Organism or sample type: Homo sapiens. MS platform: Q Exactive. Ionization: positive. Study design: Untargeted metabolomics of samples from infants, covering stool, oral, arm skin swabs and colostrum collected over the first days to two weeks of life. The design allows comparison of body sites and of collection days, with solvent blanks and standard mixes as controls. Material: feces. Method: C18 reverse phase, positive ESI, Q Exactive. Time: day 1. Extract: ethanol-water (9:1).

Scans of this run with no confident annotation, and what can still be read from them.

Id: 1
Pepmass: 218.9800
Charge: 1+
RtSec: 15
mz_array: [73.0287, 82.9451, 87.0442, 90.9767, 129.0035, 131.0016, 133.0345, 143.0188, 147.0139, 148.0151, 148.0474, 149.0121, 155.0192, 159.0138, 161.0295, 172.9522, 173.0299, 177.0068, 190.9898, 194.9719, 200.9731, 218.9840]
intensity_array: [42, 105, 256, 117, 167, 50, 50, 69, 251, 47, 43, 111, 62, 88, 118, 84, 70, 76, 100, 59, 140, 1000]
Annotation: Reads as inorganic or metal-containing ion. A better scan would help confirm this. (p = 0.78)

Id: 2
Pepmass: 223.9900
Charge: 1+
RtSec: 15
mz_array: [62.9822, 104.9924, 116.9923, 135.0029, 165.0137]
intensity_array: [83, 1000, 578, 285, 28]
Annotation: Reads as inorganic or metal-containing ion. A better scan would help confirm this. (p = 0.66)

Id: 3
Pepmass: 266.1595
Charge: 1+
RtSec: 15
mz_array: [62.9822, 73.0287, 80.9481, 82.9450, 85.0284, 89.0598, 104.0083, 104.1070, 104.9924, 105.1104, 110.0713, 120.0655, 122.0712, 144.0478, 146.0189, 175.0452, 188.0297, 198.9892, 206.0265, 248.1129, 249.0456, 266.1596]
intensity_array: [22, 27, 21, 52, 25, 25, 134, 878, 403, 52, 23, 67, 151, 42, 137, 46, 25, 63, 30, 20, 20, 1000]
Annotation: Ion C11H24NO6+, likely [M]+ of C11H24NO6; structure open. A better scan would help confirm this. (p = 0.74).
Ranked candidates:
  C[N+](C)(C)CCOC1OC(CO)C(O)C(O)C1O as [M]+, p=0.28
  5-aminopentyl beta-mannopyranoside, NCCCCCOC1OC(CO)C(O)C(O)C1O as [M+H]+, p=0.04
  other, p=0.68
Annotated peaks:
  266.1596: precursor
  120.0655: C4H10NO3+
  104.1070: C5H14NO+

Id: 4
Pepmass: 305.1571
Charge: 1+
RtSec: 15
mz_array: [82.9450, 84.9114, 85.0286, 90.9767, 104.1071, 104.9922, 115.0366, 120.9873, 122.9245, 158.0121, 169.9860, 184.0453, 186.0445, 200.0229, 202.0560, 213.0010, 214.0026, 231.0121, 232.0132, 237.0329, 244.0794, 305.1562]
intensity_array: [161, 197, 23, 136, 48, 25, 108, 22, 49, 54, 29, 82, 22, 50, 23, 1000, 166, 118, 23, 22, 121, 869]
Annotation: Ion formula probably C12H26NaO7+. Another ion of the same compound would help confirm this.

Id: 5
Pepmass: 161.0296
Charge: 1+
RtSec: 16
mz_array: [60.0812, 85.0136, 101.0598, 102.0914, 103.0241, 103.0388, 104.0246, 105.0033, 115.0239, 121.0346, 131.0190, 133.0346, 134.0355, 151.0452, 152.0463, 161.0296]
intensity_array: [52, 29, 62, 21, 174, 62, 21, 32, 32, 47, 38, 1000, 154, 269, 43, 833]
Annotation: Reads as magnesium adduct ion (MgC4H9O5+). (p = 0.94)

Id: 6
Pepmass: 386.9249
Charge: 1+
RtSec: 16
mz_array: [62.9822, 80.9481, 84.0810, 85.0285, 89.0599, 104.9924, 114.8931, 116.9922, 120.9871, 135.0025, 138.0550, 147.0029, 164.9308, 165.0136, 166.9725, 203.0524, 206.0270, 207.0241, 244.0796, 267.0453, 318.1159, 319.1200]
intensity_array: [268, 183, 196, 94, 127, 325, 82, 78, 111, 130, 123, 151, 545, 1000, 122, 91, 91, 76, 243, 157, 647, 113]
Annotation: Reads as inorganic or metal-containing ion. A better scan would help confirm this. (p = 0.77)

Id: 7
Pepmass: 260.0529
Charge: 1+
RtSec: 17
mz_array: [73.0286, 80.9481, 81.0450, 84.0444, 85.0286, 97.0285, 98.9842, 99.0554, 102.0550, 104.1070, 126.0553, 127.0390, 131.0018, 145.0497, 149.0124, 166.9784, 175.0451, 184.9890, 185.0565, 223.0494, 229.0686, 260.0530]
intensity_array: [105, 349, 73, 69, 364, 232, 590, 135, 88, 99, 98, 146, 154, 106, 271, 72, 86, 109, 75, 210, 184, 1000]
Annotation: [M+K]+ of C8H15NO6; probably N-acetylglucosamine, CC(=O)NC1C(O)OC(CO)C(O)C1O or a near isomer. Likely class: Organooxygen compounds. Another ion of the same compound would help confirm this. (p = 0.70).
Annotated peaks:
  260.0530: precursor
  145.0497: C6H9O4+
  127.0390: C6H7O3+
  126.0553: C6H8NO2+
  104.1070: C5H14NO+
  102.0550: C4H8NO2+
  98.9842: C2H4KO2+
  97.0285: C5H5O2+
  85.0286: C4H5O2+
  84.0444: C4H6NO+
  73.0286: C3H5O2+

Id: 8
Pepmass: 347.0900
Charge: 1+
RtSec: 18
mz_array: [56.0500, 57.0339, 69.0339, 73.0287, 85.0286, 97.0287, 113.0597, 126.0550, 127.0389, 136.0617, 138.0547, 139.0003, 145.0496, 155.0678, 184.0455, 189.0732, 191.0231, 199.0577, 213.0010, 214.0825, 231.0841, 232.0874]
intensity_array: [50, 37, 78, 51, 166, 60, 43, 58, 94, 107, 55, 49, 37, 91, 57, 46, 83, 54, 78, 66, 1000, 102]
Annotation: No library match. No formula scored well. By mass alone: 97.0287 C5H5O2+, 85.0286 C4H5O2+, 73.0287 C3H5O2+, 69.0339 C4H5O+, 56.0500 C3H6N+.
